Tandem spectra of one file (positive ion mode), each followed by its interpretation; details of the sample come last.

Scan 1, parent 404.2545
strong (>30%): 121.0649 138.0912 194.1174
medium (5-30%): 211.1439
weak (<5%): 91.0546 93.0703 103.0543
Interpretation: Tentative composition C22H34N3O4+. Another ion of the same compound would help confirm this. Confidence 0.68. Elutes at 3.4 min.
Assigned peaks: 211.1439 C11H19N2O2+; 194.1174 C11H16NO2+; 138.0912 C8H12NO+; 121.0649 C8H9O+

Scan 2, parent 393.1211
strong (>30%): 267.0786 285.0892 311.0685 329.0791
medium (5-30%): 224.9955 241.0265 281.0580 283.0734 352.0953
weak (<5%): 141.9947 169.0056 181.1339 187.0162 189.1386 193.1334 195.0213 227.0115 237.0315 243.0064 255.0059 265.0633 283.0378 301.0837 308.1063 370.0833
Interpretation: Reads as iron adduct ion (FeC18H27NO5+). Confidence 0.68. Elutes at 3.5 min.

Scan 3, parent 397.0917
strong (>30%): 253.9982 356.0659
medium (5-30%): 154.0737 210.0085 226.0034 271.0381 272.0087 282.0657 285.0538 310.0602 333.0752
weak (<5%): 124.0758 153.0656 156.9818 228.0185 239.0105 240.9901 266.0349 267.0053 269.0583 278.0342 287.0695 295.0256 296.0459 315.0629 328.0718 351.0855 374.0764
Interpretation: Reads as iron adduct ion (FeC17H25O7+). Confidence 0.53. Elutes at 3.5 min.

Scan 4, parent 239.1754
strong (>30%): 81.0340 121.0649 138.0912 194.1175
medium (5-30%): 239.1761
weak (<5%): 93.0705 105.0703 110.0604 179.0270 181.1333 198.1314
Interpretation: C13H23N2O2+; most likely C13H19NO2 as [M+NH4]+. No structure assigned. Class: Phenols. Confidence 0.86. Elutes at 3.5 min.
Assigned peaks: 239.1761 precursor; 194.1175 C11H16NO2+; 138.0912 C8H12NO+; 121.0649 C8H9O+; 81.0340 C5H5O+
Possible structures for C13H19NO2 [M+NH4]+ (probability): 0.13 CCC(C)C(=O)NCCc1ccc(O)cc1; 0.08 C5:0 Tyramine, CCCCC(=O)NCCc1ccc(O)cc1; 0.06 N-[2-(4-hydroxyphenyl)ethyl]-3-methylbutanamide, CC(C)CC(=O)NCCc1ccc(O)cc1; 0.73 something else

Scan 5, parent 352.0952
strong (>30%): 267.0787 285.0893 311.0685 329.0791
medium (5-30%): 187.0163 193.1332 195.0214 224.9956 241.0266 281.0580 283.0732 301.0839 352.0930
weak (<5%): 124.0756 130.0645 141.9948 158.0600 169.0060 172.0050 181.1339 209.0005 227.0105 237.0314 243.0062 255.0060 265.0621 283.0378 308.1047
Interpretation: Reads as iron adduct ion (FeC14H22N3O4+). Confidence 0.89. Elutes at 3.5 min.

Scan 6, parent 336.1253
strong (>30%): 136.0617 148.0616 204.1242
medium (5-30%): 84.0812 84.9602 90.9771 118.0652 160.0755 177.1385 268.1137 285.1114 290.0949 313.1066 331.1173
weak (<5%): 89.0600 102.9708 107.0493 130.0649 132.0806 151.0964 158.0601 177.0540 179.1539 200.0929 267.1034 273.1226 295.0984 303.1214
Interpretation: By mass alone: 118.0652 C8H8N+, 84.0812 C5H10N+. Formula: undetermined. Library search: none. Elutes at 3.6 min.

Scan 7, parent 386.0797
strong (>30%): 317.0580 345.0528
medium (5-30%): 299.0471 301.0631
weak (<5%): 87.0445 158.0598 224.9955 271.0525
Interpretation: Formula candidates: C18H16N3O5S+ (100% of fragment height); C19H17NO6P+ (100% of fragment height). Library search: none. Elutes at 3.6 min.

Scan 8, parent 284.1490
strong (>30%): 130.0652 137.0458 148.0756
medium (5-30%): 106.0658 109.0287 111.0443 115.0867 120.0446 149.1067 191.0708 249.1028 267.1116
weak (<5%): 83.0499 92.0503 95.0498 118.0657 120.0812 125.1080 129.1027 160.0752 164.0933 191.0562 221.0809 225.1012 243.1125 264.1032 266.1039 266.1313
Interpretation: By mass alone: 149.1067 C9H13N2+, 115.0867 C5H11N2O+, 111.0443 C6H7O2+, 109.0287 C6H5O2+, 106.0658 C7H8N+. Formula: undetermined. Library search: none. Elutes at 3.6 min.

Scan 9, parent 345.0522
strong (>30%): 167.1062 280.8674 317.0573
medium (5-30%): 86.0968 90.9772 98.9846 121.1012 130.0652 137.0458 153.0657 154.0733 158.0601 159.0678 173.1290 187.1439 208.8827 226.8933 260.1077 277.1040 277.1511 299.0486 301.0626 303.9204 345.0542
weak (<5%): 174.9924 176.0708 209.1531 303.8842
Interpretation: Precursor loses CO to 317.0573, CO2 to 301.0626. By mass alone: 130.0652 C9H8N+, 121.1012 C9H13+, 86.0968 C5H12N+. Formula: undetermined. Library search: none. Elutes at 3.7 min.

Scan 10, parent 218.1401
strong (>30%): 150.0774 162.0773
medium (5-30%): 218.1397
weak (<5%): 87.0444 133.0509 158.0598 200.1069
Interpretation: [M+H]+ of C11H15N5; best candidate, uncertain: 9-methyl-N-(3-methylbut-2-enyl)purin-6-amine, CC(C)=CCNc1ncnc2c1ncn2C. Confidence 0.51. Elutes at 3.7 min.
Assigned peaks: 218.1397 precursor; 162.0773 C7H8N5+; 150.0774 C6H8N5+
Possible structures for C11H15N5 [M+H]+ (probability): 0.51 9-methyl-N-(3-methylbut-2-enyl)purin-6-amine, CC(C)=CCNc1ncnc2c1ncn2C; 0.07 CC(C)=CCNc1ncnc2c1cnn2C; 0.07 7-methyl-N-(3-methylbut-2-enyl)purin-6-amine, CC(C)=CCNc1ncnc2ncn(C)c12; 0.35 something else

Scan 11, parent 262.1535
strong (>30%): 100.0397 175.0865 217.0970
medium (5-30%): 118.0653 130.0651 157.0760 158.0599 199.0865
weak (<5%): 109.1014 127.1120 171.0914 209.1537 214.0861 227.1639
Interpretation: Precursor loses C2H7N to 217.0970. By mass alone: 157.0760 C10H9N2+, 130.0651 C9H8N+, 118.0653 C8H8N+, 100.0397 C4H6NO2+. Formula candidates: C14H20N3O2+ (92% of fragment height). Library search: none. Elutes at 3.8 min.

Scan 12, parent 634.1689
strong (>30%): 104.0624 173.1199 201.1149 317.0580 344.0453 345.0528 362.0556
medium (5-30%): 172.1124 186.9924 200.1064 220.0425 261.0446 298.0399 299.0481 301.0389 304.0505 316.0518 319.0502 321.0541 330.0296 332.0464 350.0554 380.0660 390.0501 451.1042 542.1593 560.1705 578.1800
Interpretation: Precursor loses C2H2O3 to 560.1705. By mass alone: 172.1124 C12H14N+. Formula: undetermined. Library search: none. Elutes at 3.8 min.

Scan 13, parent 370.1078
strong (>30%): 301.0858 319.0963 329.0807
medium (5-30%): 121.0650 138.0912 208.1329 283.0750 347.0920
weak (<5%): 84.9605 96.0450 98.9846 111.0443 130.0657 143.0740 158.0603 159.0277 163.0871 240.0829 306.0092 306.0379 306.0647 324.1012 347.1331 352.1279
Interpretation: Formula candidates: C17H22Cl2N3O2+ (81% of fragment height); C15H20N3O6S+ (83% of fragment height). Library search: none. Elutes at 3.9 min.

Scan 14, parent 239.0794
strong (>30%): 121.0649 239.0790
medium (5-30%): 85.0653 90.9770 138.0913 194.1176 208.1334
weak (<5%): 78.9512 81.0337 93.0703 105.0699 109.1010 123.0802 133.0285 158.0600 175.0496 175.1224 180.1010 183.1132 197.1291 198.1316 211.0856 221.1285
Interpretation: Composition C12H12N2NaO2+; not identified further. Another ion of the same compound would help confirm this. Elutes at 3.9 min.

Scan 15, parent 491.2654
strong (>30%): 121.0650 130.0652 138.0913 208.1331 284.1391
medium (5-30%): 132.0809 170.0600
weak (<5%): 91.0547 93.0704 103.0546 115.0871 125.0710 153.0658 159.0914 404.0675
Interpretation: Tentative composition C28H35N4O4+. Confidence 0.65. Elutes at 3.9 min.
Assigned peaks: 284.1391 C16H18N3O2+; 208.1331 C12H18NO2+; 170.0600 C11H8NO+; 138.0913 C8H12NO+; 132.0809 C9H10N+; 130.0652 C9H8N+; 121.0650 C8H9O+

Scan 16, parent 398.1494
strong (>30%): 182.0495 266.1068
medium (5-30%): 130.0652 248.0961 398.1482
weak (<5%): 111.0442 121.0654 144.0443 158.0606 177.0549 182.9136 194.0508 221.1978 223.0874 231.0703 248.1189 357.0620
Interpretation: [M+H]+ of C16H23N5O5S; best candidate, uncertain: 2-Methylthioribosyl-trans-zeatin, CSc1nc(NCC=C(C)CO)c2ncn(C3OC(CO)C(O)C3O)c2n1. Confidence 0.70. Elutes at 4.0 min.
Assigned peaks: 398.1482 precursor; 266.1068 C11H16N5OS+; 231.0703 C11H11N4S+; 182.0495 C6H8N5S+; 130.0652 C9H8N+
Possible structures for C16H23N5O5S [M+H]+ (probability): 0.70 2-Methylthioribosyl-trans-zeatin, CSc1nc(NCC=C(C)CO)c2ncn(C3OC(CO)C(O)C3O)c2n1; 0.30 something else

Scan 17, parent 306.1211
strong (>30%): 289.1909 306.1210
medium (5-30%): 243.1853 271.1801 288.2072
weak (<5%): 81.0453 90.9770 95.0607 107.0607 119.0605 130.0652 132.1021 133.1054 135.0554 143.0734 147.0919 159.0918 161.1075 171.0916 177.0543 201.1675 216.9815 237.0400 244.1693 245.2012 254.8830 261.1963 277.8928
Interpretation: Composition C16H17N3NaO2+; not identified further. Another ion of the same compound would help confirm this. Elutes at 4.0 min.

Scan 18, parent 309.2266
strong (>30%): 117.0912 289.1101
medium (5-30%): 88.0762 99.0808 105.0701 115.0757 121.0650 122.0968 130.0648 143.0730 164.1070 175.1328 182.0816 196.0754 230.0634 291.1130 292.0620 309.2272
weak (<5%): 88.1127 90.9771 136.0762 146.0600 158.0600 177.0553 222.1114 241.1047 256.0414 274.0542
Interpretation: C15H33O6+; most likely C15H32O6 as [M+H]+. No structure assigned. This scan alone may not settle the call. Confidence 0.76. Elutes at 4.1 min.
Assigned peaks: 309.2272 precursor; 175.1328 C9H19O3+; 121.0650 C8H9O+; 117.0912 C6H13O2+; 115.0757 C6H11O2+; 105.0701 C8H9+; 99.0808 C6H11O+
Possible structures for C15H32O6 [M+H]+ (probability): 0.28 PPG (5), CC(O)COC(C)COC(C)COC(C)COC(C)CO; 0.03 CC(O)COC(C)COCC(C)OCC(C)OCC(C)O; 0.69 something else

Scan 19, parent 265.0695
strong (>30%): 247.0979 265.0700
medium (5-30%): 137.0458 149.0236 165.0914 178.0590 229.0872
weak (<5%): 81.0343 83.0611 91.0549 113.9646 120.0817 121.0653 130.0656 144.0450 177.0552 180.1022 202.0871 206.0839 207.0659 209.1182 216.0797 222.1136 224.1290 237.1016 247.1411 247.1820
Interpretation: Composition C12H10N4NaO2+; not identified further. Another ion of the same compound would help confirm this. Elutes at 4.1 min.

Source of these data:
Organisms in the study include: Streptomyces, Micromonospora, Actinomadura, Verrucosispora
Mass spectrometer: Q Exactive
Medium: medium A1
Time: 7 days
Strain: PTE-012
Material: bacterial culture crude extract
Method: Q Exactive, C18, positive mode
Extract: ethyl acetate
Title: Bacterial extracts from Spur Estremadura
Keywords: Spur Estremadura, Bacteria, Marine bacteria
